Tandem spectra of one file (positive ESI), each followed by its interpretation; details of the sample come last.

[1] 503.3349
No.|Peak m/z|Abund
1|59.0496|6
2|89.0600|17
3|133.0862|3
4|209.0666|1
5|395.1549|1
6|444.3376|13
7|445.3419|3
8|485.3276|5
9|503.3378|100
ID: Tentative composition C28H48NaO6+. Eluted at 442 s.
Peaks: 59.0496 C3H7O+; 503.3378 precursor
Chance of each structure for C28H48O6 [M+Na]+: 0.27 Brassinolide, CC(C)C(C)C(O)C(O)C(C)C1CCC2C3COC(=O)C4CC(O)C(O)CC4(C)C3CCC12C; 0.73 other

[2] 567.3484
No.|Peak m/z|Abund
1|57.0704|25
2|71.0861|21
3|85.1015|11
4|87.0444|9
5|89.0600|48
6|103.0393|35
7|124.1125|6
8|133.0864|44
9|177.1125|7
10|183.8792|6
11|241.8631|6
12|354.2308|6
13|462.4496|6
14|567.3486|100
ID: Low-mass fragments fit 133.0864 C6H13O3+, 124.1125 C8H14N+, 103.0393 C4H7O3+, 89.0600 C4H9O2+, 87.0444 C4H7O2+, 85.1015 C6H13+, 71.0861 C5H11+, 57.0704 C4H9+. Eluted at 443 s.

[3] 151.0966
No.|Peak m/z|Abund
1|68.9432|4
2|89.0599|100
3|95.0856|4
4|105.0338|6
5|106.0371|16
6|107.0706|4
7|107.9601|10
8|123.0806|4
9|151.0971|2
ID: Tentatively Triethylene glycol, OCCOCCOCCO (C6H14O4, [M+H]+). Likely class: Organooxygen compounds. Eluted at 446 s.
Peaks: 89.0599 C4H9O2+ (C2H6O2 lost); 151.0971 precursor
Chance of each structure for C6H14O4 [M+H]+: 0.53 Triethylene glycol, OCCOCCOCCO; 0.47 other

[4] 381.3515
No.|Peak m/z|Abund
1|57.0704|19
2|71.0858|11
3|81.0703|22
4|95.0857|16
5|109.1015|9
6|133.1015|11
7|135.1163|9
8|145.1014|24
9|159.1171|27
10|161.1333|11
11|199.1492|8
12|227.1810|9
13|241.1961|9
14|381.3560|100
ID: Tentative formulas, best first: C28H45+ (87% of fragment height). Under C28H45+: fragment formulas: 241.1961 C18H25+, 199.1492 C15H19+, 161.1333 C12H17+, 159.1171 C12H15+, 145.1014 C11H13+, 135.1163 C10H15+, 133.1015 C10H13+, 109.1015 C8H13+, 95.0857 C7H11+, 81.0703 C6H9+, 71.0858 C5H11+, 57.0704 C4H9+. Eluted at 447 s.

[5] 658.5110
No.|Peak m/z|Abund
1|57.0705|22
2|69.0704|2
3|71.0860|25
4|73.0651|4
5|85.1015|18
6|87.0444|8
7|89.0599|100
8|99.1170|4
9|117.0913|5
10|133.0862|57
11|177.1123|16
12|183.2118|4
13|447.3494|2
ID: Tentatively C13-Alcohol-10-ethoxylate, CCCCCCCCCCCCCOCCOCCOCCOCCOCCOCCOCCOCCOCCOCCO or a related isomer (C33H68O11, [M+NH4]+). Likely class: Organooxygen compounds. Eluted at 447 s.
Peaks: 57.0705 C4H9+; 71.0860 C5H11+; 73.0651 C4H9O+; 85.1015 C6H13+; 87.0444 C4H7O2+; 89.0599 C4H9O2+; 117.0913 C6H13O2+; 133.0862 C6H13O3+; 177.1123 C8H17O4+
Chance of each structure for C33H68O11 [M+NH4]+: 0.38 C13-Alcohol-10-ethoxylate, CCCCCCCCCCCCCOCCOCCOCCOCCOCCOCCOCCOCCOCCOCCO; 0.04 CC(C)CCCCCCCCCCOCCOCCOCCOCCOCCOCCOCCOCCOCCOCCO; 0.58 other

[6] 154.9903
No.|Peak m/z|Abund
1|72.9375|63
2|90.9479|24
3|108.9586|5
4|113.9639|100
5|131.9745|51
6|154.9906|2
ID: Likely inorganic or metal-containing ion. Eluted at 447 s.

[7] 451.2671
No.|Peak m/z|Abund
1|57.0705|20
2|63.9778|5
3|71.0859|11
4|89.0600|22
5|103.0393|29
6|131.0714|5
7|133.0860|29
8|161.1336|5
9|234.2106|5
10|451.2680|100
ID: Likely formula C23H40O7 ([M+Na]+, ion C23H40NaO7+). This ion alone may not settle the call. Eluted at 448 s.
Peaks: 57.0705 C4H9+; 71.0859 C5H11+; 89.0600 C4H9O2+; 103.0393 C4H7O3+; 131.0714 C6H11O3+; 133.0860 C6H13O3+; 161.1336 C12H17+; 451.2680 precursor

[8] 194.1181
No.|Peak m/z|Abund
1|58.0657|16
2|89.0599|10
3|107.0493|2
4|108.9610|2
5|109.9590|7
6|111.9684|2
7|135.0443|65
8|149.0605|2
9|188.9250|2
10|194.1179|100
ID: Tentatively (4-carboxyphenyl)methyl-trimethylazanium, C[N+](C)(C)Cc1ccc(C(=O)O)cc1 or a related isomer (C11H16NO2, [M]+). Eluted at 449 s.
Peaks: 58.0657 C3H8N+; 135.0443 C8H7O2+ (C3H9N lost); 194.1179 precursor
Chance of each structure for C11H16NO2 [M]+: 0.47 (4-carboxyphenyl)methyl-trimethylazanium, C[N+](C)(C)Cc1ccc(C(=O)O)cc1; 0.06 (3-carboxyphenyl)methyl-trimethylazanium, C[N+](C)(C)Cc1cccc(C(=O)O)c1; 0.47 other

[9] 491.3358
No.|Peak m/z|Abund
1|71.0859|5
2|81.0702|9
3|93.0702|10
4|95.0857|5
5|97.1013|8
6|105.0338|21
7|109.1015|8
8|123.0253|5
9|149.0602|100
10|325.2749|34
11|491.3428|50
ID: Tentative composition C29H47O6+. A better scan would help confirm this. Eluted at 452 s.
Peaks: 71.0859 C5H11+; 81.0702 C6H9+; 93.0702 C7H9+; 95.0857 C7H11+; 97.1013 C7H13+; 105.0338 C7H5O+; 109.1015 C8H13+; 149.0602 C9H9O2+; 325.2749 C20H37O3+; 491.3428 precursor

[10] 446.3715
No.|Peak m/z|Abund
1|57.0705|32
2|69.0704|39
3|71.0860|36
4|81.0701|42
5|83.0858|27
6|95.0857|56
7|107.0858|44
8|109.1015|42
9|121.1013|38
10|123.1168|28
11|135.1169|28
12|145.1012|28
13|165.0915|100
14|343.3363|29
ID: Tentative composition C29H49O3+. The selected precursor is its M+1 isotope peak. Eluted at 454 s.

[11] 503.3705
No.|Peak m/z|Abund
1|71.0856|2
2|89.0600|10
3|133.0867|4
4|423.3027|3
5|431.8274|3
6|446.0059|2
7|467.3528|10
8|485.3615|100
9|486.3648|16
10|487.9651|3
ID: Likely formula C29H52O5 ([M+Na]+, ion C29H52NaO5+). Eluted at 454 s.
Peaks: 485.3615 C29H50NaO4+ (H2O lost)

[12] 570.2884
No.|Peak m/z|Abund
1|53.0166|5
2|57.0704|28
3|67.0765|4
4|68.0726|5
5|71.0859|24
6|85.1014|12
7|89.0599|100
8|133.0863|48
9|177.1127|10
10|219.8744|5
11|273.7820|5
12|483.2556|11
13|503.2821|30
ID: Tentative formulas, best first: C26H45NNaO11+ (80% of fragment height). Low-mass fragments fit 133.0863 C6H13O3+, 89.0599 C4H9O2+, 85.1014 C6H13+, 71.0859 C5H11+, 57.0704 C4H9+. Eluted at 455 s.

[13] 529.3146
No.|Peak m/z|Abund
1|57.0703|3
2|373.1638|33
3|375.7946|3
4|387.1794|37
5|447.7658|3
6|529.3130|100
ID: Tentative formulas, best first: C31H45O7+ (80% of fragment height). Low-mass fragments fit 57.0703 C4H9+. Eluted at 456 s.

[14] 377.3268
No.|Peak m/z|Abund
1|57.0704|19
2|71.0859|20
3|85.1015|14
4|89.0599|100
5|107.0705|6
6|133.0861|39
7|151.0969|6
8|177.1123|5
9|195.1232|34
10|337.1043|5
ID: Tentatively 2-[2-[2-(2-tridecoxyethoxy)ethoxy]ethoxy]ethanol, CCCCCCCCCCCCCOCCOCCOCCOCCO or a related isomer (C21H44O5, [M+H]+). Likely class: Organooxygen compounds. Eluted at 456 s.
Peaks: 57.0704 C4H9+; 71.0859 C5H11+; 85.1015 C6H13+; 107.0705 C4H11O3+; 151.0969 C6H15O4+; 195.1232 C8H19O5+
Chance of each structure for C21H44O5 [M+H]+: 0.58 2-[2-[2-(2-tridecoxyethoxy)ethoxy]ethoxy]ethanol, CCCCCCCCCCCCCOCCOCCOCCOCCO; 0.42 other

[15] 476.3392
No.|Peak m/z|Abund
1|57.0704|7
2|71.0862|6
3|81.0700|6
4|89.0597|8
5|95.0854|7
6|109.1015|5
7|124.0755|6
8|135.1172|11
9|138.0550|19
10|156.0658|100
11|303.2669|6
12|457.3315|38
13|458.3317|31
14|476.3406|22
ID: Low-mass fragments fit 156.0658 C7H10NO3+, 138.0550 C7H8NO2+, 135.1172 C10H15+, 109.1015 C8H13+, 95.0854 C7H11+, 89.0597 C4H9O2+, 81.0700 C6H9+, 71.0862 C5H11+, 57.0704 C4H9+. Eluted at 457 s.

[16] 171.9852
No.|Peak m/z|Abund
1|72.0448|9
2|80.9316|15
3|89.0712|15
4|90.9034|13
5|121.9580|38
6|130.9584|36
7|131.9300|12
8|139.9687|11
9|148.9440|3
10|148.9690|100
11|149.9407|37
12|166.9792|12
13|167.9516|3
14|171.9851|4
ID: Likely inorganic or metal-containing ion. Eluted at 460 s.

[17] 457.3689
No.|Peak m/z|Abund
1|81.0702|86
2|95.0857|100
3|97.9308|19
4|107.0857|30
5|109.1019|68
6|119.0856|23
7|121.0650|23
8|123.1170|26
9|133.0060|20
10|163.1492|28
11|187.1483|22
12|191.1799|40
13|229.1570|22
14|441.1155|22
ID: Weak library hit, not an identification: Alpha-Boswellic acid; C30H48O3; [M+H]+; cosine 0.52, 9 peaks. Tentative formulas, best first: C30H49O3+ (71% of fragment height). Low-mass fragments fit 123.1170 C9H15+, 121.0650 C8H9O+, 119.0856 C9H11+, 109.1019 C8H13+, 107.0857 C8H11+, 95.0857 C7H11+, 81.0702 C6H9+. Eluted at 460 s.

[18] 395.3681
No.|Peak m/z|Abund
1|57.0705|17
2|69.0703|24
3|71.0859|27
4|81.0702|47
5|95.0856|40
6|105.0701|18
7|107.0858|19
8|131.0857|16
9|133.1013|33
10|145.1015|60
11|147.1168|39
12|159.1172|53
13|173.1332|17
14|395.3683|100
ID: Likely formula C29H50O2 ([M+H-2H2O]+, ion C29H47+). Likely class: Steroids and steroid derivatives. Eluted at 461 s.
Peaks: 57.0705 C4H9+; 69.0703 C5H9+; 71.0859 C5H11+; 81.0702 C6H9+; 95.0856 C7H11+; 105.0701 C8H9+; 107.0858 C8H11+; 131.0857 C10H11+; 133.1013 C10H13+; 145.1015 C11H13+; 147.1168 C11H15+; 159.1172 C12H15+; 173.1332 C13H17+; 395.3683 precursor

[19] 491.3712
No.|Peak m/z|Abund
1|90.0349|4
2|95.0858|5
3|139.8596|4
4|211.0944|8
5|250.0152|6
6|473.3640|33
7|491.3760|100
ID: Tentative composition C30H51O5+. A better scan would help confirm this. Eluted at 461 s.
Peaks: 95.0858 C7H11+; 473.3640 C30H49O4+ (H2O lost); 491.3760 precursor

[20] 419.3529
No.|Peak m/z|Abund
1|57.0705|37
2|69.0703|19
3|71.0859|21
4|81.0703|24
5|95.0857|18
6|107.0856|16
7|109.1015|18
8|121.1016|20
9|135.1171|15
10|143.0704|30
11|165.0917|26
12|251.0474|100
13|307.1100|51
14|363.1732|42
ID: Composition C27H47O3+; not identified further. A better scan would help confirm this. Eluted at 462 s.
Peaks: 57.0705 C4H9+; 69.0703 C5H9+; 71.0859 C5H11+; 81.0703 C6H9+; 95.0857 C7H11+; 107.0856 C8H11+; 109.1015 C8H13+; 121.1016 C9H13+; 135.1171 C10H15+; 143.0704 C7H11O3+; 165.0917 C10H13O2+

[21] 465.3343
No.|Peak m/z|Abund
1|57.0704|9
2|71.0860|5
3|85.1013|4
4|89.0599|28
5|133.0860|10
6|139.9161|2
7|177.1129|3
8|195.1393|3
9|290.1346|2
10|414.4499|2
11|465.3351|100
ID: Tentative composition C29H46NaO3+. A better scan would help confirm this. Eluted at 462 s.
Peaks: 57.0704 C4H9+; 71.0860 C5H11+; 85.1013 C6H13+; 195.1393 C12H19O2+; 465.3351 precursor
Chance of each structure for C29H46O3 [M+Na]+: 0.06 Testosterone decanoate, CCCCCCCCCC(=O)OC1CCC2C3CCC4=CC(=O)CCC4(C)C3CCC12C; 0.03 CC(=O)Oc1cc(C)c2c(c1)C=CC(C)(CCCC(C)CCCC(C)CCCC(C)C)O2; 0.03 Nandrolone undecanoate, CCCCCCCCCCC(=O)OC1CCC2C3CCC4=CC(=O)CCC4C3CCC12C; 0.88 other

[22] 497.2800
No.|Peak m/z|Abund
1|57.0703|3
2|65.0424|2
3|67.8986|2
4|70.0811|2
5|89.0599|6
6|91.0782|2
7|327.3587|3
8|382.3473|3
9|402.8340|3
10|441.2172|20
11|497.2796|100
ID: Tentatively bis(2,4-ditert-butylphenyl) hydrogen phosphate, CC(C)(C)c1ccc(OP(=O)(O)Oc2ccc(C(C)(C)C)cc2C(C)(C)C)c(C(C)(C)C)c1 (C28H43O4P, [M+Na]+). Likely class: Organic phosphoric acids and derivatives. This ion alone may not settle the call. Eluted at 463 s.
Peaks: 57.0703 C4H9+; 441.2172 C24H35NaO4P+ (C4H8 lost); 497.2796 precursor

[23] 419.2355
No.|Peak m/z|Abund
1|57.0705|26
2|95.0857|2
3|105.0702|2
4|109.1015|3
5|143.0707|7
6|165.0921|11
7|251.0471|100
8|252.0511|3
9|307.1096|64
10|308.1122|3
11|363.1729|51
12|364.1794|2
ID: Tentatively CC(C)(C)c1ccc(OP(=O)(O)Oc2ccccc2C(C)(C)C)c(C(C)(C)C)c1 or a related isomer (C24H35O4P, [M+H]+). Likely class: Organic phosphoric acids and derivatives. Eluted at 463 s.
Peaks: 57.0705 C4H9+; 251.0471 C12H12O4P+; 307.1096 C16H20O4P+; 363.1729 C20H28O4P+ (C4H8 lost)
Chance of each structure for C24H35O4P [M+H]+: 0.22 CC(C)(C)c1ccc(OP(=O)(O)Oc2ccccc2C(C)(C)C)c(C(C)(C)C)c1; 0.05 CC(C)(C)c1ccc(OP(=O)(O)Oc2ccc(C(C)(C)C)cc2C(C)(C)C)cc1 (in silico); 0.73 other

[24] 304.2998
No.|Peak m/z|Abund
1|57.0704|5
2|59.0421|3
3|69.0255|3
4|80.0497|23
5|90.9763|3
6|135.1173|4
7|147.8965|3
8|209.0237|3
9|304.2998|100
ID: [M]+ of C21H38N; probably Cetylpyridinium, CCCCCCCCCCCCCCCC[n+]1ccccc1 or a near isomer. Likely class: Pyridines and derivatives. Eluted at 463 s.
Peaks: 57.0704 C4H9+; 80.0497 C5H6N+; 135.1173 C10H15+; 304.2998 precursor
Chance of each structure for C21H38N [M]+: 0.44 Cetylpyridinium, CCCCCCCCCCCCCCCC[n+]1ccccc1; 0.56 other

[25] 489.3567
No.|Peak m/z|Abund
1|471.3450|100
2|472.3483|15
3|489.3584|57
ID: Likely formula C28H50O5 ([M+Na]+, ion C28H50NaO5+). Eluted at 467 s.
Peaks: 471.3450 C28H48NaO4+ (H2O lost); 489.3584 precursor

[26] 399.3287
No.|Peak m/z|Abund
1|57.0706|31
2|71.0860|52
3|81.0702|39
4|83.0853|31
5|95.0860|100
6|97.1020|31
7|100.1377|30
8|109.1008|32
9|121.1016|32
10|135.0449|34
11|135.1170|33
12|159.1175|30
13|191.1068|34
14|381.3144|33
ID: Tentative formulas, best first: C24H47O2S+ (72% of fragment height). Low-mass fragments fit 159.1175 C12H15+, 135.1170 C10H15+, 121.1016 C9H13+, 109.1008 C8H13+, 97.1020 C7H13+, 95.0860 C7H11+, 83.0853 C6H11+, 81.0702 C6H9+, 71.0860 C5H11+, 57.0706 C4H9+. Eluted at 467 s.

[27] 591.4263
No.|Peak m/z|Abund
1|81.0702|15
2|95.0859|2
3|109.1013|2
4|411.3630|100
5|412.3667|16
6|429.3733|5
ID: Tentatively CCC(CCC(C)C1CCC2C3C(=O)C=C4CC(OC5OC(CO)C(O)C(O)C5O)CCC4(C)C3CCC12C)C(C)C or a related isomer (C35H58O7, [M+H]+). Likely class: Steroids and steroid derivatives. Eluted at 468 s.
Peaks: 81.0702 C6H9+; 411.3630 C29H47O+; 429.3733 C29H49O2+
Chance of each structure for C35H58O7 [M+H]+: 0.66 CCC(CCC(C)C1CCC2C3C(=O)C=C4CC(OC5OC(CO)C(O)C(O)C5O)CCC4(C)C3CCC12C)C(C)C; 0.34 other

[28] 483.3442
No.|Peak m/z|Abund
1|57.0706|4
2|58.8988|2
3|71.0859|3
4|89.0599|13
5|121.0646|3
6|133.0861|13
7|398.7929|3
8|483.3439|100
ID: Tentative composition C29H48NaO4+. This ion alone may not settle the call. Eluted at 469 s.
Peaks: 57.0706 C4H9+; 71.0859 C5H11+; 121.0646 C8H9O+; 483.3439 precursor

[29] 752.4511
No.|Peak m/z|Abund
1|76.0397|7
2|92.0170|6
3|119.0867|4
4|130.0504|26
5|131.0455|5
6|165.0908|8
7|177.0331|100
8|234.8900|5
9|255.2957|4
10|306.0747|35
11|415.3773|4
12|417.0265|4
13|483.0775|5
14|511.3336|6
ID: Low-mass fragments fit 130.0504 C5H8NO3+, 76.0397 C2H6NO2+. Eluted at 469 s.

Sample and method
Source: Homo sapiens
MS platform: Q Exactive
Study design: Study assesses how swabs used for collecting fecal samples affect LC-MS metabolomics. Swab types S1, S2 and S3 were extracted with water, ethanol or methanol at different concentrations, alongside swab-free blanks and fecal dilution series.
Extract: 100% water
Method: C18 RP-UHPLC Q Exactive positive
Material: feces
Swab type: S3
Data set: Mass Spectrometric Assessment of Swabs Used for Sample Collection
